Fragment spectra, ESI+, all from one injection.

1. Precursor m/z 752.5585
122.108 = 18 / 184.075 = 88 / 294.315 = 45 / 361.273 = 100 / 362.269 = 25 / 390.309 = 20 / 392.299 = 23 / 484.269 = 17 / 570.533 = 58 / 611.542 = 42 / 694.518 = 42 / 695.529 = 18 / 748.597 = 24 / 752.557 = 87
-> Ion formula probably C43H79NO7P+. Likely class: Glycerophospholipids. (p = 0.86). RT 9.2 min.
Annotated peaks: 184.075: C12H10NO+; 294.315: C20H40N+; 361.273: C23H37O3+; 362.269: C22H36NO3+; 611.542: C41H71O3+ (C2H8NO4P lost); 694.518: C40H73NO6P+ (C3H6O lost); 695.529: C40H74NO6P+•; 752.557: precursor

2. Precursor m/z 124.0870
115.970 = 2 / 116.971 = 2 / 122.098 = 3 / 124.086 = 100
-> Ion formula probably C6H10N3+. RT 10.6 min.

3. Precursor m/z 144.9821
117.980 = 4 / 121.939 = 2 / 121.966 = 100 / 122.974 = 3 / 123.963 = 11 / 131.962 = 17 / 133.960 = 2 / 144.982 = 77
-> Likely inorganic or metal-containing ion. (p = 0.80). RT 11.0 min.

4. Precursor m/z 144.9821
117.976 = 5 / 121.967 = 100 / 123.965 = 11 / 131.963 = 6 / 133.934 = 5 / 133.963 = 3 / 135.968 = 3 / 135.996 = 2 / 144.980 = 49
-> Likely inorganic or metal-containing ion. (p = 0.80). RT 9.3 min.

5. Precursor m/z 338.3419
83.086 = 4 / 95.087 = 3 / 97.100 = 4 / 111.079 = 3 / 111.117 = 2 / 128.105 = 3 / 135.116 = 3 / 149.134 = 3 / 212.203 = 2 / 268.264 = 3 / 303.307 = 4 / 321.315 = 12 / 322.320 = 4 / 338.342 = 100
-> Likely the lipid FA 22:1 amide (C22H43NO, [M+H]+). RT 9.3 min.

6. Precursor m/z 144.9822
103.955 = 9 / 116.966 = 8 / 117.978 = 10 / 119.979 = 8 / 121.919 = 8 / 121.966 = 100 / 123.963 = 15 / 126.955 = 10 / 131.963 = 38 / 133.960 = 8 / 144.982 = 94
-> Likely inorganic or metal-containing ion. (p = 0.80). RT 9.4 min.

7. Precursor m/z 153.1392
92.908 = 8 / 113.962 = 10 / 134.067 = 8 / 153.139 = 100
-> Ion formula probably C9H17N2+. This scan alone may not settle the call. RT 10.2 min.

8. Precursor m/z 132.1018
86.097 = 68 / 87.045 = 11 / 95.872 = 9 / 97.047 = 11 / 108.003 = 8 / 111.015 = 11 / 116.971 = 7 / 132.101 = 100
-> Likely formula C6H13NO2 ([M+H]+, ion C6H14NO2+). Likely class: Carboxylic acids and derivatives. This scan alone may not settle the call. (p = 0.81). RT 9.3 min.
Candidates for C6H13NO2 [M+H]+, with the chance of each: 0.26 Leucine, CC(C)CC(N)C(=O)O; 0.05 Isoleucine, CCC(C)C(N)C(=O)O; 0.69 not listed
Annotated peaks: 86.097: C5H12N+ (CH2O2 lost); 87.045: C4H7O2+ (C2H7N lost); 132.101: precursor

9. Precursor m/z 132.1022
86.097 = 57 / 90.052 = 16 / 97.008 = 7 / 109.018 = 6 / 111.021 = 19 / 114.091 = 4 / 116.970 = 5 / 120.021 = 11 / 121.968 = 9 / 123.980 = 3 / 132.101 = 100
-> Likely formula C6H13NO2 ([M+H]+, ion C6H14NO2+). RT 9.9 min.

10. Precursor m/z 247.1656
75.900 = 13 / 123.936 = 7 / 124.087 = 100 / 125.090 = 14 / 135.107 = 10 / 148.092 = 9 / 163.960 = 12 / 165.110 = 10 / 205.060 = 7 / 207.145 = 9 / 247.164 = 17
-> The ion is C12H19N6+. This scan alone may not settle the call. (p = 0.93). RT 10.3 min.
Annotated peaks: 124.087: C6H10N3+ (C6H9N3 lost); 247.164: precursor

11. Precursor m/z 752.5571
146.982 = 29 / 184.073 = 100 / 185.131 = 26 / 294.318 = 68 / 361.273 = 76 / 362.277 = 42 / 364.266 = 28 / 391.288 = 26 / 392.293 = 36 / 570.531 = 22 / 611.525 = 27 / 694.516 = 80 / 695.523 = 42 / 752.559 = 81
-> Ion formula probably C43H79NO7P+. Likely class: Glycerophospholipids. (p = 0.62). RT 9.2 min.
Annotated peaks: 184.073: C5H15NO4P+; 361.273: C23H37O3+; 364.266: C25H34NO+; 391.288: C27H37NO+•; 392.293: C20H43NO4P+; 694.516: C40H73NO6P+ (C3H6O lost); 695.523: C40H74NO6P+•; 752.559: precursor

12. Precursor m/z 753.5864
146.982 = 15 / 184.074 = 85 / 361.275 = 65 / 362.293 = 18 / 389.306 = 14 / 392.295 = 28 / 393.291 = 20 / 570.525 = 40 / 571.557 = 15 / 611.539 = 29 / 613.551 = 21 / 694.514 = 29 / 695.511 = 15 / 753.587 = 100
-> Ion formula probably C41H83N2NaO6P+. This ion alone may not settle the call. (p = 0.61). RT 9.1 min.
Annotated peaks: 146.982: C2H5NaO4P+; 694.514: C38H74NNaO6P+ (C3H9N lost); 695.511: C37H73N2NaO6P+ (C4H10 lost); 753.587: precursor

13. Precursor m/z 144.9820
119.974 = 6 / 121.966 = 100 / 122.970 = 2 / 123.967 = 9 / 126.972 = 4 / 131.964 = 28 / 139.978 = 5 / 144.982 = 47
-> Likely inorganic or metal-containing ion. (p = 0.80). RT 9.9 min.

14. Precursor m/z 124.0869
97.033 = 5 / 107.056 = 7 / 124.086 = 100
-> The ion is C6H10N3+. This scan alone may not settle the call. RT 9.5 min.

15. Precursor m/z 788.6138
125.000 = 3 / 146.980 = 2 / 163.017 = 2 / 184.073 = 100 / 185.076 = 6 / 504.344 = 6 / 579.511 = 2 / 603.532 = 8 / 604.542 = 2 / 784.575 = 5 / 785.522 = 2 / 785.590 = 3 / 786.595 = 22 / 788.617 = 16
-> Likely formula C44H86NO8P ([M+H]+, ion C44H87NO8P+). Likely class: Glycerophospholipids. This scan alone may not settle the call. (p = 0.85). RT 10.4 min.
Annotated peaks: 184.073: C5H15NO4P+; 504.344: C26H51NO6P+; 788.617: precursor

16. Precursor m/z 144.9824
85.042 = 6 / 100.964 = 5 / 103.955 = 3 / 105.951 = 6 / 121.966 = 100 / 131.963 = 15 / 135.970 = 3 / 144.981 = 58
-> Likely inorganic or metal-containing ion. (p = 0.80). RT 10.5 min.

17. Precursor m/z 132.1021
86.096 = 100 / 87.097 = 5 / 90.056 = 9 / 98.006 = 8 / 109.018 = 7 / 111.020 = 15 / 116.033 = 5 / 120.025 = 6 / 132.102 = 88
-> Likely formula C6H13NO2 ([M+H]+, ion C6H14NO2+). Likely class: Carboxylic acids and derivatives. This scan alone may not settle the call. (p = 0.92). RT 9.9 min.
Candidates for C6H13NO2 [M+H]+, with the chance of each: 0.16 Leucine, CC(C)CC(N)C(=O)O; 0.03 Isoleucine, CCC(C)C(N)C(=O)O; 0.81 not listed
Annotated peaks: 86.096: C5H12N+ (CH2O2 lost); 90.056: C3H8NO2+ (C3H6 lost); 132.102: precursor

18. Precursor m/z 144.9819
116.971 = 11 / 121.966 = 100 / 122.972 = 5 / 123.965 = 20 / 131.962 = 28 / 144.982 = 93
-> Likely inorganic or metal-containing ion. (p = 0.80). RT 9.9 min.

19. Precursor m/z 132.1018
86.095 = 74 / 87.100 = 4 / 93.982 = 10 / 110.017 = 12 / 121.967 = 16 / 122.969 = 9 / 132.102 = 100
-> The ion is C6H14NO2+. RT 10.4 min.

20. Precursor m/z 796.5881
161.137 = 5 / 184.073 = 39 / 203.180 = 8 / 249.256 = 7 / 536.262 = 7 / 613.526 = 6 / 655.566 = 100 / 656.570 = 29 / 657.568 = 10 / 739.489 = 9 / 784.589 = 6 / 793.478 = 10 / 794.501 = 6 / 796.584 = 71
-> Ion formula probably C45H83NO8P+. Likely class: Glycerophospholipids. (p = 0.87). RT 10.6 min.
Annotated peaks: 184.073: C5H15NO4P+; 203.180: C15H23+; 655.566: C43H75O4+ (C2H8NO4P lost); 796.584: precursor

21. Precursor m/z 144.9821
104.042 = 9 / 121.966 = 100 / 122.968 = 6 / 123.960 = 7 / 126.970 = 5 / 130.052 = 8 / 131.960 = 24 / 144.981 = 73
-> Likely inorganic or metal-containing ion. (p = 0.80). RT 10.5 min.

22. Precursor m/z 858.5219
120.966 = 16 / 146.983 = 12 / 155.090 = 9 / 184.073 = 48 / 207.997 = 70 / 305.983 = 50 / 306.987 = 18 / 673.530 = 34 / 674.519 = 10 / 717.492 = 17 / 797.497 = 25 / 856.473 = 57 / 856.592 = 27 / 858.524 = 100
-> The ion is C46H78NNaO10P+. This ion alone may not settle the call. RT 9.9 min.

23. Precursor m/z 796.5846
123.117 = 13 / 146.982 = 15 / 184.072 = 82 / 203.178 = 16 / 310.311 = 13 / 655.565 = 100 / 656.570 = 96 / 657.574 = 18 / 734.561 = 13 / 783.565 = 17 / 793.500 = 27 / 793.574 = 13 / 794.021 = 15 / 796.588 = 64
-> The ion is C45H83NO8P+. RT 10.6 min.

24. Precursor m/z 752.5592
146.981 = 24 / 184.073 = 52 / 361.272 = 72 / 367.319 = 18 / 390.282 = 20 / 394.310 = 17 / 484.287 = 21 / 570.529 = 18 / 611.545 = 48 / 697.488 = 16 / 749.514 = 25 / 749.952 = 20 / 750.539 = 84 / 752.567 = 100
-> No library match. No formula scored well. RT 9.9 min.

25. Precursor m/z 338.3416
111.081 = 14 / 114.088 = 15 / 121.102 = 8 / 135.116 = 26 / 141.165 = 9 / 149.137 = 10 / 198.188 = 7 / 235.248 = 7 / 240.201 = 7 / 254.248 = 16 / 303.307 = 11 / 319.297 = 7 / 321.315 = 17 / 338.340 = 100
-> A weak lead: FA 22:1 amide, C22H43NO, [M+H]+. RT 9.3 min.

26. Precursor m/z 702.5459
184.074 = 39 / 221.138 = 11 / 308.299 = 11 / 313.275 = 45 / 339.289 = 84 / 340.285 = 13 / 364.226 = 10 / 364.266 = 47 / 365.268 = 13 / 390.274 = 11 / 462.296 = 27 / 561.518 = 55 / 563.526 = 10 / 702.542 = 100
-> Likely the lipid PE O-34:2 (C39H76NO7P, [M+H]+). (p = 0.74). RT 9.4 min.
Annotated peaks: 184.074: C5H15NO4P+; 313.275: C19H37O3+; 339.289: C21H39O3+; 340.285: C20H38NO3+; 364.226: C17H35NO5P+; 364.266: C25H34NO+; 702.542: precursor

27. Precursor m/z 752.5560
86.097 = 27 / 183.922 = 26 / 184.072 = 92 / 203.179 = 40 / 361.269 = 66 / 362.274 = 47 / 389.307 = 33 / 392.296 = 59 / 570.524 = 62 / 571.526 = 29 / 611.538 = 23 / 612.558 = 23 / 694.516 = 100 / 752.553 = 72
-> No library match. No formula scored well. Mass differences fit C2H8NO4P to 611.538. Low-mass fragments fit 86.097 C5H12N+. RT 9.1 min.

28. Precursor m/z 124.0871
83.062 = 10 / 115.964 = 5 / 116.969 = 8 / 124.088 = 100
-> Ion formula probably C6H10N3+. This scan alone may not settle the call. RT 9.5 min.

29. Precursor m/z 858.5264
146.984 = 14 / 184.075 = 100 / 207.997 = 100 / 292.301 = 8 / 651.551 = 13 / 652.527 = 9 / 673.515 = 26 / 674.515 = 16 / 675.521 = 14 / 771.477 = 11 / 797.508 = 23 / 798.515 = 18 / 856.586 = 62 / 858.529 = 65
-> Ion formula probably C46H78NNaO10P+. RT 9.8 min.

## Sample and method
Source: Mus musculus
MS platform: maXis
Study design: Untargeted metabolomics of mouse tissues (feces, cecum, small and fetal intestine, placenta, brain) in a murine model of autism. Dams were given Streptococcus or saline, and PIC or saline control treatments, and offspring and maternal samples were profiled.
Study: CalTech murine model autism study
Keywords: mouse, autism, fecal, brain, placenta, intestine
